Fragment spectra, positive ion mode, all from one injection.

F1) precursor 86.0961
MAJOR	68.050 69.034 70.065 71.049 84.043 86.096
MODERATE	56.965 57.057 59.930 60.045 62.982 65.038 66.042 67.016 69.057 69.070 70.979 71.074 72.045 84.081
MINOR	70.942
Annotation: Best ion formula, uncertain: C5H12N+. RT = 158 s

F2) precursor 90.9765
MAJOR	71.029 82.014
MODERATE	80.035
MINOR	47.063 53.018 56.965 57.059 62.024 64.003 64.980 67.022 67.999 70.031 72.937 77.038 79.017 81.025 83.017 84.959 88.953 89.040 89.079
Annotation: Reads as inorganic or metal-containing ion. This scan alone may not settle the call. Estimated probability 0.78. RT = 131 s

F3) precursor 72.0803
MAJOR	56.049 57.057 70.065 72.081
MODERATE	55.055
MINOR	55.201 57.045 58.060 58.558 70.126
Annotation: The ion is C4H10N+. Estimated probability 1.00. RT = 156 s.
Assigned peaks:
72.081: C4H10N+ precursor
56.049: C3H6N+ (loss of CH4)
55.055: C4H7+ (loss of NH3)

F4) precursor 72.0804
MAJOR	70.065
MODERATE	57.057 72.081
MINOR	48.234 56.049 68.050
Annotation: Best ion formula, uncertain: C4H10N+. RT = 150 s

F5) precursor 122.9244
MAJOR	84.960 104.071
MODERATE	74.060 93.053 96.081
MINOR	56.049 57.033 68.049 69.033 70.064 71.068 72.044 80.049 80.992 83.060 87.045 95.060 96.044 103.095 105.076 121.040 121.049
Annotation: Unassigned. RT = 135 s

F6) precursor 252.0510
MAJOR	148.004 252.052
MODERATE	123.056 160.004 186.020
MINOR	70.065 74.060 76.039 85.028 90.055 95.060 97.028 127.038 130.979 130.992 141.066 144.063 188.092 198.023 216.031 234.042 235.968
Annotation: [M+Na]+ of C6H15NO6S, probably TES, O=S(=O)(O)CCNC(CO)(CO)CO. This ion alone may not settle the call. Estimated probability 0.88. RT = 141 s.
Assigned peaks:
252.052: C6H15NNaO6S+ precursor
234.042: C6H13NNaO5S+ (loss of H2O)
160.004: C3H7NNaO3S+ (loss of C3H8O3)
148.004: C2H7NNaO3S+ (loss of C4H8O3)
144.063: C4H11NNaO3+ (loss of C2H4O3S)
130.979: C4H3O3S+ (loss of C2H12NNaO3)
97.028: C5H5O2+ (loss of CH10NNaO4S)
90.055: C3H8NO2+ (loss of C3H7NaO4S)
85.028: C4H5O2+ (loss of C2H10NNaO4S)
76.039: C2H6NO2+ (loss of C4H9NaO4S)
74.060: C3H8NO+ (loss of C3H7NaO5S)
70.065: C4H8N+ (loss of C2H7NaO6S)

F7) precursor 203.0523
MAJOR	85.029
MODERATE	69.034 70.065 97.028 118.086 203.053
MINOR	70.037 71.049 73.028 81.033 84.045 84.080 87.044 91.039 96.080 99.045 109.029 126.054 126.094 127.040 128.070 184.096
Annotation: Low-mass fragments fit 84.045 C4H6NO+, 71.049 C4H7O+. RT = 143 s

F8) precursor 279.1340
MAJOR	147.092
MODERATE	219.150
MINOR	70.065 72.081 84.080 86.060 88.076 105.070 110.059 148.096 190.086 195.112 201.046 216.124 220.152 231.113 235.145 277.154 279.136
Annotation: [M+H]+ of C14H18N2O4; best candidate, uncertain: alpha-ribazole, Cc1cc2ncn(C3OC(CO)C(O)C3O)c2cc1C. Class: Nucleoside and nucleotide analogues. Estimated probability 0.50. RT = 171 s.
Ranked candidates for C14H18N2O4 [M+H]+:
alpha-ribazole, Cc1cc2ncn(C3OC(CO)C(O)C3O)c2cc1C, p=50%
other, p=50%
Assigned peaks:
279.136: C14H19N2O4+ precursor
147.092: C9H11N2+ (loss of C5H8O4)

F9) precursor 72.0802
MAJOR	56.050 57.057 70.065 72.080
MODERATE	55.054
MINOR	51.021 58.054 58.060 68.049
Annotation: The ion is C4H10N+. Estimated probability 1.00. RT = 154 s.
Assigned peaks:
72.080: C4H10N+ precursor
56.050: C3H6N+ (loss of CH4)
55.054: C4H7+ (loss of NH3)

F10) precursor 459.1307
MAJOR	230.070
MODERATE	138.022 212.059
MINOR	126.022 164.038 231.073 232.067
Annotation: Best ion formula, uncertain: C12H31N2O12S2+. Estimated probability 0.83. RT = 144 s.
Assigned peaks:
232.067: C5H14NO9+
230.070: C6H16NO6S+
212.059: C6H14NO5S+
138.022: C3H8NO3S+
126.022: C2H8NO3S+

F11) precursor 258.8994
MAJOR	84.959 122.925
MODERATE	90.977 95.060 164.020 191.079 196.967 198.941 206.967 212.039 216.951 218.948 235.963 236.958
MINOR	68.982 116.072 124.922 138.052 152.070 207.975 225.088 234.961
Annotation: Unassigned. RT = 133 s

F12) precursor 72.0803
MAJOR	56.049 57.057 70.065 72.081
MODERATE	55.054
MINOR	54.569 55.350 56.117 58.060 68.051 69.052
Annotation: The ion is C4H10N+. Estimated probability 1.00. RT = 151 s.
Assigned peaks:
72.081: C4H10N+ precursor
56.049: C3H6N+ (loss of CH4)
55.054: C4H7+ (loss of NH3)

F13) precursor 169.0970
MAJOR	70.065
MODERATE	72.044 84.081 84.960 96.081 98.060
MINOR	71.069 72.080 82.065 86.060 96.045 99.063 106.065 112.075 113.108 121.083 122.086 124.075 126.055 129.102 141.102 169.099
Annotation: [M+H]+ of C8H12N2O2; a weak lead is Cyclo(-Ala-Pro), CC1N=C(O)C2CCCN2C1=O or something close to it. Estimated probability 0.51. RT = 172 s.
Ranked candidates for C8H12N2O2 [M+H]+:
Cyclo(-Ala-Pro), CC1N=C(O)C2CCCN2C1=O, p=32%
CN1CC(=O)N2CCCC2C1=O, p=11%
other, p=57%
Assigned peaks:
169.099: C8H13N2O2+ precursor
141.102: C7H13N2O+ (loss of CO)
98.060: C5H8NO+ (loss of C3H5NO)
96.081: C6H10N+ (loss of C2H3NO2)
86.060: C4H8NO+ (loss of C4H5NO)
84.081: C5H10N+ (loss of C3H3NO2)
72.044: C3H6NO+ (loss of C5H7NO)
70.065: C4H8N+ (loss of C4H5NO2)

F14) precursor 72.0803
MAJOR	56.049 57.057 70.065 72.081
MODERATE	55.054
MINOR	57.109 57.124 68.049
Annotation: The ion is C4H10N+. Estimated probability 1.00. RT = 153 s.
Assigned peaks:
72.081: C4H10N+ precursor
56.049: C3H6N+ (loss of CH4)
55.054: C4H7+ (loss of NH3)

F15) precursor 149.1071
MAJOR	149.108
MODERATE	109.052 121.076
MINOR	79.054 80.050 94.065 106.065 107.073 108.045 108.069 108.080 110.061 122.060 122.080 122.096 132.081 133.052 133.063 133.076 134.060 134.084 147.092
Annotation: Likely formula C9H12N2 ([M+H]+, ion C9H13N2+). Estimated probability 0.81. RT = 160 s.
Assigned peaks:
149.108: C9H13N2+ precursor
134.084: C8H10N2+•
133.076: C8H9N2+ (loss of CH4)
132.081: C9H10N+ (loss of NH3)
122.096: C8H12N+ (loss of HCN)
121.076: C7H9N2+ (loss of C2H4)
108.069: C6H8N2+•
106.065: C7H8N+ (loss of C2H5N)
94.065: C6H8N+ (loss of C3H5N)
80.050: C5H6N+ (loss of C4H7N)
79.054: C6H7+ (loss of C3H6N2)

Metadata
Organism: Streptomyces
MS platform: maXis
Study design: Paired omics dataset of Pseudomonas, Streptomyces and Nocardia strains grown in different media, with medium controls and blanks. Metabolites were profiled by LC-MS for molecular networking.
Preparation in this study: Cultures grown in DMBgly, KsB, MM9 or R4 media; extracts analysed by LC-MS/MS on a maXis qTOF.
Run details: strain: DH12; medium: R4
Study: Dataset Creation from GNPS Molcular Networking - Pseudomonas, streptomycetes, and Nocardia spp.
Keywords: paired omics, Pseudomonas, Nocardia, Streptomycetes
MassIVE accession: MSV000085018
